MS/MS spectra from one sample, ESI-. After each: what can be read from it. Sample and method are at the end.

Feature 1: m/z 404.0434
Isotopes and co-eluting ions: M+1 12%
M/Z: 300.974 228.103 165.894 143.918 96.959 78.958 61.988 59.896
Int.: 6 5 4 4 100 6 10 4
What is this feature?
Likely inorganic or metal-containing ion. (p = 0.80). Retention time: 1.8 min. Energy setting: 40.

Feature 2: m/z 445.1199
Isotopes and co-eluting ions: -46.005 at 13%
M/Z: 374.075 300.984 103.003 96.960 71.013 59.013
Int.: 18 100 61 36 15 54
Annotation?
Tentative composition C15H25O15-. A better scan would help confirm this. Retention time: 1.8 min. Energy setting: 40.

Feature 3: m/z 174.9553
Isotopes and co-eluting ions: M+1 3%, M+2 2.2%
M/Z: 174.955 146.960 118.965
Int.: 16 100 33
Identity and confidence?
Likely calcium adduct ion: CaC3H3O6-. (p = 0.89). Retention time: 1.8 min. Energy setting: 40.

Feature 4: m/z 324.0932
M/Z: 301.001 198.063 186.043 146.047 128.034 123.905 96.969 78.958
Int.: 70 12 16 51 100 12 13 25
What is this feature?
Unknown. Retention time: 1.8 min. Energy setting: 40.

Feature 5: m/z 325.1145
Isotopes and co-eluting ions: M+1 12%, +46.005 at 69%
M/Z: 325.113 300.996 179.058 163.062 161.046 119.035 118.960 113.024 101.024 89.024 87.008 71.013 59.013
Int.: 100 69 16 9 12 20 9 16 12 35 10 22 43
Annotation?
Composition C12H21O10-; not identified further. Likely class: Organooxygen compounds. (p = 1.00). Retention time: 1.8 min. Energy setting: 40.
Peak assignments: 325.113 C12H21O10- (precursor) | 119.035 C4H7O4- | 113.024 C5H5O3- | 101.024 C4H5O3- | 89.024 C3H5O3- | 87.008 C3H3O3- | 71.013 C3H3O2- | 59.013 C2H3O2-

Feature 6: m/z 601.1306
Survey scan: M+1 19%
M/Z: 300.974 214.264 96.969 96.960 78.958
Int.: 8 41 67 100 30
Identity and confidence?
Likely inorganic or metal-containing ion. (p = 0.80). Retention time: 1.8 min. Energy setting: 40.

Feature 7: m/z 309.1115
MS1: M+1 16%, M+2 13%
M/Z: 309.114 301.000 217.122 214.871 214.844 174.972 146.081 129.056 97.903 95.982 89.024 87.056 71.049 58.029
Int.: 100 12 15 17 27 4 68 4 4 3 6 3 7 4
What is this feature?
Unassigned. Retention time: 1.8 min. Energy setting: 40.

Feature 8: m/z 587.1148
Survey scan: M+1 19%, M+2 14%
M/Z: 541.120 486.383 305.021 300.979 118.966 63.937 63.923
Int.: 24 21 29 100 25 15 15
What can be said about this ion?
Likely inorganic or metal-containing ion. (p = 0.65). Retention time: 1.8 min. Energy setting: 40.

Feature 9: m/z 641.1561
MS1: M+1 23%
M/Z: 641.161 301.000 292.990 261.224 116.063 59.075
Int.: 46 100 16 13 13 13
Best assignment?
Tentative composition C22H34NaO20-. This ion alone may not settle the call. (p = 0.65). Retention time: 1.8 min. Energy setting: 40.
Peak assignments: 301.000 C5H10NaO13- | 116.063 C9H8-•

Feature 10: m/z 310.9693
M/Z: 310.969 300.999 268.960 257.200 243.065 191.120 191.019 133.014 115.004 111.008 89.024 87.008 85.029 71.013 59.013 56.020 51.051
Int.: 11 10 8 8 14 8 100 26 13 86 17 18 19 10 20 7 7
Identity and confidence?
No annotation. The spectrum may be mixed. Retention time: 1.8 min. Energy setting: 40.

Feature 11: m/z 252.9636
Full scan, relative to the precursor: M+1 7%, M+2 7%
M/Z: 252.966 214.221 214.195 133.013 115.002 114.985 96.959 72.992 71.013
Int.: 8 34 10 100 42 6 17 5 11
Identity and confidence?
No annotation. Retention time: 1.8 min. Energy setting: 40.

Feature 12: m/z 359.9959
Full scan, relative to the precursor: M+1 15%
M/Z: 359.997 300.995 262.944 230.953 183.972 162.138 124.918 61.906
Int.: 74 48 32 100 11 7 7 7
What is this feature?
Likely inorganic or metal-containing ion. (p = 0.80). Retention time: 1.8 min. Energy setting: 40.

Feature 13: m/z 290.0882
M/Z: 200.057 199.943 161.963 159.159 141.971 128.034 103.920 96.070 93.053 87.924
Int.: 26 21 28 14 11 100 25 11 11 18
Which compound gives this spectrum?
Tentative composition C11H16NO8-. The spectrum may be mixed. Retention time: 1.8 min. Energy setting: 40.

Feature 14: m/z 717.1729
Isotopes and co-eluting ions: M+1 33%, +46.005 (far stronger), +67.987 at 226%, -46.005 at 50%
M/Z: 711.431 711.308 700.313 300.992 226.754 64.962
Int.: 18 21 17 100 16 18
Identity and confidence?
Tentative composition C24H36F3O21-. This ion alone may not settle the call. (p = 0.67). Retention time: 1.9 min. Energy setting: 40.

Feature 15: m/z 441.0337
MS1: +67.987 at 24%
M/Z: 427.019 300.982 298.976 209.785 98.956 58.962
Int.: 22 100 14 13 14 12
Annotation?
Likely inorganic or metal-containing ion. (p = 0.65). Retention time: 1.9 min. Energy setting: 40.

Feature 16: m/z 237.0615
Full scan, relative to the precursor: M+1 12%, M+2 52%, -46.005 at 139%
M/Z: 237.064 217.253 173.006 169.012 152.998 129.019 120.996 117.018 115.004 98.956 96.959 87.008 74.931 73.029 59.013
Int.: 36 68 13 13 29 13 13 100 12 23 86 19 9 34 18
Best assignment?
Tentative composition C8H13O8-. This ion alone may not settle the call. Retention time: 1.9 min. Energy setting: 40.

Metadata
Source: Triticum aestivum
MS platform: Thermo Q Exactive HF-X Orbitrap
Study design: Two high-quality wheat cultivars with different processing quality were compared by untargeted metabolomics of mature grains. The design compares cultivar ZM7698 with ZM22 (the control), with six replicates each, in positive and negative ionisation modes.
Material: grain
Extract: 80% methanol
Method: negative polarity, C18
Strain: Zhoumai 22
This injection: cultivar: ZM22
Study: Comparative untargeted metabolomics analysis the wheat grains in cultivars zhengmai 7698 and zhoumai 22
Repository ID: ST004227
